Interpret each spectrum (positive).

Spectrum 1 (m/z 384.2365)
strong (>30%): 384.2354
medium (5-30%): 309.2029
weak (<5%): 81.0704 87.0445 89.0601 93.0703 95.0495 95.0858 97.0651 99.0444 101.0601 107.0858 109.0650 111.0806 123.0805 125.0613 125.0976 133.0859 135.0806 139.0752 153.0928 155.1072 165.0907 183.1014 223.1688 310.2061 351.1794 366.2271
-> Precursor loses H2O to 366.2271. Low-mass fragments fit 155.1072 C9H15O2+, 135.0806 C9H11O+, 111.0806 C7H11O+, 109.0650 C7H9O+, 107.0858 C8H11+, 101.0601 C5H9O2+, 99.0444 C5H7O2+, 97.0651 C6H9O+, 95.0858 C7H11+, 95.0495 C6H7O+, 93.0703 C7H9+, 89.0601 C4H9O2+, 87.0445 C4H7O2+, 81.0704 C6H9+. Commonly read as 89.0601 (polyethylene glycol unit), though other structures fit. No confident formula. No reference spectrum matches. Elutes at 173 s.

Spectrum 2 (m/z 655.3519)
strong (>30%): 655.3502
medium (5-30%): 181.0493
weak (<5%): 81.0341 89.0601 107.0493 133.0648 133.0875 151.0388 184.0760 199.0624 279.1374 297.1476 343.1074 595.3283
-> Low-mass fragments fit 107.0493 C7H7O+, 89.0601 C4H9O2+, 81.0341 C5H5O+. No confident formula. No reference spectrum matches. Elutes at 173 s.

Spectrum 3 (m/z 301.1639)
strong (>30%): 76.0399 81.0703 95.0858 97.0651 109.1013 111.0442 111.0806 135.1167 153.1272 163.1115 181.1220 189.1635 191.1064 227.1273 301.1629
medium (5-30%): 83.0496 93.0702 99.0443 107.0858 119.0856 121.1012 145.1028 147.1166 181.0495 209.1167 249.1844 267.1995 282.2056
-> Precursor loses C6H12O6 to 121.1012. Low-mass fragments fit 147.1166 C11H15+, 135.1167 C10H15+, 121.1012 C9H13+, 119.0856 C9H11+, 111.0806 C7H11O+, 111.0442 C6H7O2+, 109.1013 C8H13+, 107.0858 C8H11+, 99.0443 C5H7O2+, 97.0651 C6H9O+, 95.0858 C7H11+, 93.0702 C7H9+, 83.0496 C5H7O+, 81.0703 C6H9+, 76.0399 C2H6NO2+. No confident formula. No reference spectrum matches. Elutes at 174 s.

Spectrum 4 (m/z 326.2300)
strong (>30%): 76.0399 [C2H6NO2+] 95.0859 [C7H11+] 117.0911 [C6H13O2+] 133.0647 [C9H9O+ loss of C9H23NO3] 137.0596 [C8H9O2+ loss of C10H23NO2] 163.0751 [C10H11O2+ loss of C8H21NO2] 251.2004 [C16H27O2+ loss of C2H5NO2]
medium (5-30%): 81.0704 [C6H9+] 93.0703 [C7H9+] 107.0857 [C8H11+] 109.1014 [C8H13+] 111.0807 [C7H11O+] 121.1012 [C9H13+] 123.1169 [C9H15+] 125.0961 131.0491 [C9H7O+ loss of C9H25NO3] 135.0803 [C9H11O+ loss of C9H21NO3] 135.1167 [C10H15+ loss of C8H17NO4] 151.0752 [C9H11O2+ loss of C9H21NO2] 175.1329 [C9H19O3+ loss of C9H13NO] 215.1792 [C16H23+ loss of C2H9NO4] 233.1908 [C16H25O+ loss of C2H7NO3] 252.2032 280.2265 [C17H30NO2+ loss of CH2O2] 295.1326 308.2214 [C18H30NO3+ loss of H2O] 309.2272 326.2318 [precursor]
-> Tentative composition C18H32NO4+. Elutes at 174 s.

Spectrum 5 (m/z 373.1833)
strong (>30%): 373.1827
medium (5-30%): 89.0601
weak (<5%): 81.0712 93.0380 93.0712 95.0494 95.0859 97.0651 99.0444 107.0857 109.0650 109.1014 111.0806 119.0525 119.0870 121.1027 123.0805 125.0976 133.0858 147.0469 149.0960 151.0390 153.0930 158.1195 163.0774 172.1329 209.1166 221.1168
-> Low-mass fragments fit 111.0806 C7H11O+, 109.1014 C8H13+, 109.0650 C7H9O+, 107.0857 C8H11+, 99.0444 C5H7O2+, 97.0651 C6H9O+, 95.0859 C7H11+, 95.0494 C6H7O+, 89.0601 C4H9O2+. Commonly read as 89.0601 (polyethylene glycol unit), though other structures fit. No confident formula. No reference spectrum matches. Elutes at 176 s.

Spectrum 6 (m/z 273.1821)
strong (>30%): 168.1380 [C10H18NO+ loss of C3H7NO3] 237.1594 [C13H21N2O2+ loss of 2 H2O] 255.1700 [C13H23N2O3+ loss of H2O]
medium (5-30%): 107.0494 [C7H7O+ loss of C6H18N2O3] 169.1413 186.1486 [C10H20NO2+ loss of C3H5NO2] 194.1537 [C12H20NO+ loss of CH5NO3] 212.1642 [C12H22NO2+ loss of CH3NO2] 233.0780 238.1627 256.1742
weak (<5%): 81.0704 [C6H9+ loss of C7H16N2O4] 101.0600 [C5H9O2+ loss of C8H16N2O2] 111.0442 [C6H7O2+ loss of C7H18N2O2] 133.1012
-> Tentative composition C13H25N2O4+. Elutes at 179 s.

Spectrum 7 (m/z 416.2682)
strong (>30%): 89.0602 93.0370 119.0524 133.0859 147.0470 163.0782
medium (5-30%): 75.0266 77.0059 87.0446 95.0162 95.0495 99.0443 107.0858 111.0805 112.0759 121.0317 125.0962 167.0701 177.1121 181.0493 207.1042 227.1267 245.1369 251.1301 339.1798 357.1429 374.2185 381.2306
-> Low-mass fragments fit 112.0759 C6H10NO+, 111.0805 C7H11O+, 107.0858 C8H11+, 99.0443 C5H7O2+, 95.0495 C6H7O+, 89.0602 C4H9O2+, 87.0446 C4H7O2+. Commonly read as 89.0602 (polyethylene glycol unit), though other structures fit. No confident formula. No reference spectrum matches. Elutes at 180 s.

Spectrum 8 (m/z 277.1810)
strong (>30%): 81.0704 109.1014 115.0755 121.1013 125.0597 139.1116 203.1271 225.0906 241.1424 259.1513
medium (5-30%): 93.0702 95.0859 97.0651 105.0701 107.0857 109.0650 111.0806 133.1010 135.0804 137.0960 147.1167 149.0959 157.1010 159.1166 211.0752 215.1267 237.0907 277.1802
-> Low-mass fragments fit 159.1166 C12H15+, 157.1010 C12H13+, 147.1167 C11H15+, 125.0597 C7H9O2+, 121.1013 C9H13+, 115.0755 C6H11O2+, 111.0806 C7H11O+, 109.1014 C8H13+, 109.0650 C7H9O+, 107.0857 C8H11+, 105.0701 C8H9+, 97.0651 C6H9O+, 95.0859 C7H11+, 93.0702 C7H9+, 81.0704 C6H9+. No confident formula. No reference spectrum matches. Elutes at 181 s.

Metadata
Source given for the study: environmental samples
Acquired on: Q Exactive
Material: surface swab
Setting: roommates apartment
Extract: 50% ethanol swab
Study: MS Human Habitat Group 4
